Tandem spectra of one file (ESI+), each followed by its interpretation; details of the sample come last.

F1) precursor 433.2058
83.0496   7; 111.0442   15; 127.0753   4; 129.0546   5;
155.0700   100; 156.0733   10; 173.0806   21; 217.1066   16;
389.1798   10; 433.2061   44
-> [M+H]+ of C20H32O10; best candidate, uncertain: 1,4,7,14,17,20-hexaoxacyclohexacosane-8,13,21,26-tetrone, O=C1CCCCC(=O)OCCOCCOC(=O)CCCCC(=O)OCCOCCO1. Likely class: Carboxylic acids and derivatives. Confidence 0.67. It comes off at 2 s.
Assigned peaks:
- 83.0496: C5H7O+
- 111.0442: C6H7O2+
- 127.0753: C7H11O2+
- 129.0546: C6H9O3+
- 173.0806: C8H13O4+
- 217.1066: C10H17O5+
- 389.1798: C18H29O9+ loss of C2H4O
- 433.2061: C20H33O10+ precursor
Possible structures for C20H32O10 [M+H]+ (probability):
- 1,4,7,14,17,20-hexaoxacyclohexacosane-8,13,21,26-tetrone, O=C1CCCCC(=O)OCCOCCOC(=O)CCCCC(=O)OCCOCCO1 (0.67)
- other (0.33)

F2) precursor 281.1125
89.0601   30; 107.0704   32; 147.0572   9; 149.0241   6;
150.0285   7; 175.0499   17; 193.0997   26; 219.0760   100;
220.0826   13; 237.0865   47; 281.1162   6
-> Candidate ion formulas, none certain: C13H17N2O5+, score 0.69. If right, neutral C13H16N2O5, [M+H]+. Under C13H17N2O5+: peaks explained: 237.0865 C11H13N2O4+, 219.0760 C11H11N2O3+, 193.0997 C10H13N2O2+, 175.0499 C9H7N2O2+, 149.0241 C8H5O3+, 147.0572 C8H7N2O+, 107.0704 C4H11O3+, 89.0601 C4H9O2+. It comes off at 3 s.

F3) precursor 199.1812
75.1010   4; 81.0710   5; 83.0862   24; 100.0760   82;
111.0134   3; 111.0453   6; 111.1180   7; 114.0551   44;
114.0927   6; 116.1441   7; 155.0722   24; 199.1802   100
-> Tentative composition C11H23N2O+. This scan alone may not settle the call. Confidence 0.71. It comes off at 3 s.
Assigned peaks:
- 81.0710: C6H9+
- 83.0862: C6H11+
- 100.0760: C5H10NO+ loss of C6H13N
- 111.1180: C8H15+ loss of C3H8N2O
- 114.0927: C6H12NO+ loss of C5H11N
- 116.1441: C7H18N+ loss of C4H5NO
- 199.1802: C11H23N2O+ precursor

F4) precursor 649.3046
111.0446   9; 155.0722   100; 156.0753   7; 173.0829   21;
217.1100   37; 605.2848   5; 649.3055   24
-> Tentative composition C30H49O15+. Confidence 0.66. It comes off at 4 s.
Assigned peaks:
- 111.0446: C6H7O2+
- 173.0829: C8H13O4+
- 217.1100: C10H17O5+
- 605.2848: C28H45O14+ loss of C2H4O
- 649.3055: C30H49O15+ precursor
Possible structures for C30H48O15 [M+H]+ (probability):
- O=C1CCCCC(=O)OCCOCCOC(=O)CCCCC(=O)OCCOCCOC(=O)CCCCC(=O)OCCOCCO1 (in silico) (0.22)
- other (0.78)

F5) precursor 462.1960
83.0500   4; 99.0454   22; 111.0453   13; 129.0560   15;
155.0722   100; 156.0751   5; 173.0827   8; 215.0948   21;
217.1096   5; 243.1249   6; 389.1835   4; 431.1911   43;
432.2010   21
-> Candidate ion formulas, none certain: C20H32NO11+, score 0.29; C18H33NNaO11+, score 0.29. It comes off at 4 s.

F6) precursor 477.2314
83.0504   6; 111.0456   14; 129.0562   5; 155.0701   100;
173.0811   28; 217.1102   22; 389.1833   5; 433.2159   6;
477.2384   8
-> Likely formula C22H36O11 ([M+H]+, ion C22H37O11+). Confidence 0.76. It comes off at 4 s.
Assigned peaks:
- 83.0504: C5H7O+
- 111.0456: C6H7O2+
- 129.0562: C6H9O3+
- 173.0811: C8H13O4+
- 389.1833: C18H29O9+ loss of C4H8O2
- 477.2384: C22H37O11+ precursor
Possible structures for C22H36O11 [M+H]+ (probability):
- O=C1CCCCC(=O)OCCOCCOC(=O)CCCCC(=O)OCCOCCOCCO1 (in silico) (0.20)
- other (0.80)

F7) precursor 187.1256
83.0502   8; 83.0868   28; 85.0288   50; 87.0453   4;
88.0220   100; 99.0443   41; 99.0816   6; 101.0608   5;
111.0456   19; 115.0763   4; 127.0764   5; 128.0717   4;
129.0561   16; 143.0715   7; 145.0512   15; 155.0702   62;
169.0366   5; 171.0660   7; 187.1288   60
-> Likely inorganic or metal-containing ion. This scan alone may not settle the call. Confidence 0.74. It comes off at 5 s.

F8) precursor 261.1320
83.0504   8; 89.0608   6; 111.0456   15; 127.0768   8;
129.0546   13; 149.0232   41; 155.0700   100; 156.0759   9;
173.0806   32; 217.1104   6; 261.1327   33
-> Reads as magnesium adduct ion (MgC12H19N3O2+). Confidence 0.65. It comes off at 5 s.

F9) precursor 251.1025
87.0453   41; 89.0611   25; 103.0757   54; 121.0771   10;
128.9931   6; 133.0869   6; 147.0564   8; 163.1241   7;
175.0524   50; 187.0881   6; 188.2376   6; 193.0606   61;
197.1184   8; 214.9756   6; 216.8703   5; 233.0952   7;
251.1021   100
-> Losses from the precursor: CH2O2 + H2O to 187.0881. Candidate ion formulas, none certain: C12H15N2O4+, score 0.89; C10H20O5P+, score 0.10. If right, neutral C12H14N2O4, [M+H]+. Under C12H15N2O4+: fragments: 233.0952 C12H13N2O3+, 193.0606 C9H9N2O3+, 187.0881 C11H11N2O+, 175.0524 C9H7N2O2+, 163.1241 C10H15N2+, 147.0564 C8H7N2O+, 128.9931 C3HN2O4+, 121.0771 C7H9N2+, 103.0757 C5H11O2+, 89.0611 C4H9O2+, 87.0453 C4H7O2+. It comes off at 6 s.

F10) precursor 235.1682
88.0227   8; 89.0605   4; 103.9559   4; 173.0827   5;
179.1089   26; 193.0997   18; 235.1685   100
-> Composition C15H23O2+; not identified further. This scan alone may not settle the call. It comes off at 6 s.

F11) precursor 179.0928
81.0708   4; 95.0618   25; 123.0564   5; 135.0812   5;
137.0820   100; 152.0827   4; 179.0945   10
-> Likely formula C8H10N4O ([M+H]+, ion C8H11N4O+). Confidence 0.88. It comes off at 7 s.
Assigned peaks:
- 81.0708: C6H9+ loss of C2H2N4O
- 95.0618: C5H7N2+ loss of C3H4N2O
- 123.0564: C6H7N2O+ loss of C2H4N2
- 137.0820: C6H9N4+ loss of C2H2O
- 152.0827: C7H10N3O+ loss of HCN
- 179.0945: C8H11N4O+ precursor

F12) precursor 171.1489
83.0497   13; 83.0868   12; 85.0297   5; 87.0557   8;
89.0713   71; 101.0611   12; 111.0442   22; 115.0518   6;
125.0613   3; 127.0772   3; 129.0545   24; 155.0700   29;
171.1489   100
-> Tentative composition C9H19N2O+. Confidence 0.69. It comes off at 8 s.
Assigned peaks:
- 83.0497: C5H7O+ loss of C4H12N2
- 83.0868: C6H11+ loss of C3H8N2O
- 87.0557: C3H7N2O+ loss of C6H12
- 89.0713: C3H9N2O+ loss of C6H10
- 171.1489: C9H19N2O+ precursor
Possible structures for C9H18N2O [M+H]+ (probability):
- 2-amino-N-cyclohexylpropanamide, CC(N)C(=O)NC1CCCCC1 (0.08)
- 3-Cyclohexyl-1,1-dimethylurea, CN(C)C(=O)NC1CCCCC1 (0.06)
- other (0.86)

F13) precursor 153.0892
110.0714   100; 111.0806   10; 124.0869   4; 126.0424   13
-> Likely formula C9H12O2 ([M+H]+, ion C9H13O2+). Confidence 0.71. It comes off at 8 s.
Assigned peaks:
- 111.0806: C7H11O+ loss of C2H2O
Possible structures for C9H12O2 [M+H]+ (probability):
- 3,5-Dimethoxytoluene, COc1cc(C)cc(OC)c1 (0.18)
- Trimethylhydroquinone, Cc1cc(O)c(C)c(C)c1O (0.07)
- 4-methyl-2-propylcyclopent-4-ene-1,3-dione, CCCC1C(=O)C=C(C)C1=O (0.07)
- 1-(5-methoxycyclohexa-1,4-dien-1-yl)ethanone, COC1=CCC=C(C(C)=O)C1 (0.05)
- other (0.63)

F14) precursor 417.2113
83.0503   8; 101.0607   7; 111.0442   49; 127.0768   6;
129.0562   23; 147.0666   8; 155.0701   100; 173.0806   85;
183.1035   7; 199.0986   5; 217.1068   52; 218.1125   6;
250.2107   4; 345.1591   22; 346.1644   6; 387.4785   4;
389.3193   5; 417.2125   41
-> Likely formula C20H32O9 ([M+H]+, ion C20H33O9+). Confidence 0.73. It comes off at 9 s.
Assigned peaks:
- 83.0503: C5H7O+
- 101.0607: C5H9O2+
- 111.0442: C6H7O2+
- 127.0768: C7H11O2+
- 129.0562: C6H9O3+
- 147.0666: C6H11O4+
- 173.0806: C8H13O4+
- 183.1035: C10H15O3+
- 199.0986: C10H15O4+
- 217.1068: C10H17O5+
- 345.1591: C16H25O8+ loss of C4H8O
- 417.2125: C20H33O9+ precursor
Possible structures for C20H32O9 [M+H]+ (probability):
- O=C1CCCCC(=O)OCCOCCOC(=O)CCCCC(=O)OCCCCO1 (in silico) (0.12)
- CC1CCOC(=O)CCCCC(=O)OCCOCCOC(=O)CCCCC(=O)O1 (in silico) (0.03)
- other (0.85)

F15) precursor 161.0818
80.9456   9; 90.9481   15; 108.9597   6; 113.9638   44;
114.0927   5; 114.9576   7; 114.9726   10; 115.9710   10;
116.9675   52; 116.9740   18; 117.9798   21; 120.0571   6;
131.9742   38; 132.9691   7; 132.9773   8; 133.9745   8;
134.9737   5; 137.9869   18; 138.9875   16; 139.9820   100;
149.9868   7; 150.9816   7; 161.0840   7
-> Likely inorganic or metal-containing ion. Confidence 0.80. It comes off at 10 s.

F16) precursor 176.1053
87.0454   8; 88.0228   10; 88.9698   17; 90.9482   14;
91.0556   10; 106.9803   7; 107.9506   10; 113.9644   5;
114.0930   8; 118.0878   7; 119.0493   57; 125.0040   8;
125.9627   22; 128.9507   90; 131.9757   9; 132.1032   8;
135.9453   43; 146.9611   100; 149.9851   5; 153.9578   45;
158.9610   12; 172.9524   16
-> Tentative composition C6H14N3O3+. This scan alone may not settle the call. Much of the strong signal is not assigned to this ion. It comes off at 10 s.

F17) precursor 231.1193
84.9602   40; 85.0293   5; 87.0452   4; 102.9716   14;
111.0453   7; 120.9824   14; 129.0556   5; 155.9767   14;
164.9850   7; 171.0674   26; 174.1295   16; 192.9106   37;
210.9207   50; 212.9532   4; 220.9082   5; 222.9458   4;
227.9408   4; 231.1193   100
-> Tentative composition C9H20NaO5+. This scan alone may not settle the call. Much of the strong signal is not assigned to this ion. It comes off at 11 s.

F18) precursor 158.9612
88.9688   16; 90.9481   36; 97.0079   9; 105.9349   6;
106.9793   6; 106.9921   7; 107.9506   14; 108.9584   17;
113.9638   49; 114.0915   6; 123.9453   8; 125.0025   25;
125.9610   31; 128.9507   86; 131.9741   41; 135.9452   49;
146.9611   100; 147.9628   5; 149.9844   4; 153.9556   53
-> Likely inorganic or metal-containing ion. Confidence 0.80. It comes off at 12 s.

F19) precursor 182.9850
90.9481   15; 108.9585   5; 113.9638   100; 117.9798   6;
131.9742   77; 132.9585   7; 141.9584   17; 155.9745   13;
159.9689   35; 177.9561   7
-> Likely inorganic or metal-containing ion. Confidence 0.80. It comes off at 12 s.

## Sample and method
Source: Homo sapiens
Acquired on: Q Exactive
Study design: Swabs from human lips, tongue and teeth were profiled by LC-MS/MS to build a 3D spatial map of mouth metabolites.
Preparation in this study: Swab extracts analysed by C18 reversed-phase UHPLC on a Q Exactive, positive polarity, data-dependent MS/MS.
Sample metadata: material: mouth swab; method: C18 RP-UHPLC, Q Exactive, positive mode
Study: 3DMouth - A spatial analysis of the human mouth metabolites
Tags: Human, Swab, Mouth, Teeth
